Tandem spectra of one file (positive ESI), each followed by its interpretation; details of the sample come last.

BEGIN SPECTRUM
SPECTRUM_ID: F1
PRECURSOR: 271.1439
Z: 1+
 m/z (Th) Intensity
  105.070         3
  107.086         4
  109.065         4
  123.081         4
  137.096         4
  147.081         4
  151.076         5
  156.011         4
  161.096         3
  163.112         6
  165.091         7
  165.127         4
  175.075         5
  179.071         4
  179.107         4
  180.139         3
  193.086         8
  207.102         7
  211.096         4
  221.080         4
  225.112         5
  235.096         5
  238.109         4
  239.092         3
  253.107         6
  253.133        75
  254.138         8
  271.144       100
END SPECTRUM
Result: Ion formula probably C16H19N2O2+. Another ion of the same compound would help confirm this. It comes off at 260 s.

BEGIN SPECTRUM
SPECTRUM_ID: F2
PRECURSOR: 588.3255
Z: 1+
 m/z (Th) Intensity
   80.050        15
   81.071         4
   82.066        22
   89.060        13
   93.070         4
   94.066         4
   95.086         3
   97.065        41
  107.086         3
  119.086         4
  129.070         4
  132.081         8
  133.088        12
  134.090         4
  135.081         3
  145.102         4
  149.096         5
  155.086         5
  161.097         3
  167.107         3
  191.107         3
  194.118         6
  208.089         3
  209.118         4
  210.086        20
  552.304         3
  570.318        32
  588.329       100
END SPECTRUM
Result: Mass differences fit H2O to 570.318. By mass alone: 155.086 C12H11+, 149.096 C10H13O+, 135.081 C9H11O+, 132.081 C9H10N+, 129.070 C10H9+, 119.086 C9H11+, 107.086 C8H11+, 97.065 C6H9O+, 95.086 C7H11+, 94.066 C6H8N+, 93.070 C7H9+, 89.060 C4H9O2+, 82.066 C5H8N+, 81.071 C6H9+, 80.050 C5H6N+. Possible markers: 89.060 (polyethylene glycol unit). It comes off at 634 s.

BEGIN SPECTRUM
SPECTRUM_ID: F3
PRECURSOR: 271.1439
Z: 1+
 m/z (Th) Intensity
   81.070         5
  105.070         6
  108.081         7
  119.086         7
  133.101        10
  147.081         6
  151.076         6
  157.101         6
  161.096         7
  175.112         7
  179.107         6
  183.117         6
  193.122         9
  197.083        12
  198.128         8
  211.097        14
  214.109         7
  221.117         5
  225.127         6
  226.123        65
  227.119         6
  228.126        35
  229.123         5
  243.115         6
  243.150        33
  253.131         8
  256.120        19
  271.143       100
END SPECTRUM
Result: Mass differences fit CO to 243.150, CH3NO to 226.123. By mass alone: 157.101 C12H13+, 133.101 C10H13+, 119.086 C9H11+, 108.081 C7H10N+, 105.070 C8H9+, 81.070 C6H9+. It comes off at 489 s.

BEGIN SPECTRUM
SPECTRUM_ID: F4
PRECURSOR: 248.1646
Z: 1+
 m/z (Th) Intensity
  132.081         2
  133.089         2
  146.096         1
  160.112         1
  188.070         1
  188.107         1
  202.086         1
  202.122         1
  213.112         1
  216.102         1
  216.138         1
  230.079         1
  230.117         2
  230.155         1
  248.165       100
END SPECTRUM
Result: Ion formula C15H22NO2+; adduct and structure open. It comes off at 237 s.

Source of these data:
Source given for the study: environmental samples
Instrument: Q Exactive
Study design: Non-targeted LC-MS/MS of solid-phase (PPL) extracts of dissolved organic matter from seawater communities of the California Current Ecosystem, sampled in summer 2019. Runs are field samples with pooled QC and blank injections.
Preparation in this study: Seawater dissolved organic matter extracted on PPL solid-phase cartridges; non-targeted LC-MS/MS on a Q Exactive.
Extract: PPL solid-phase extraction
Setting: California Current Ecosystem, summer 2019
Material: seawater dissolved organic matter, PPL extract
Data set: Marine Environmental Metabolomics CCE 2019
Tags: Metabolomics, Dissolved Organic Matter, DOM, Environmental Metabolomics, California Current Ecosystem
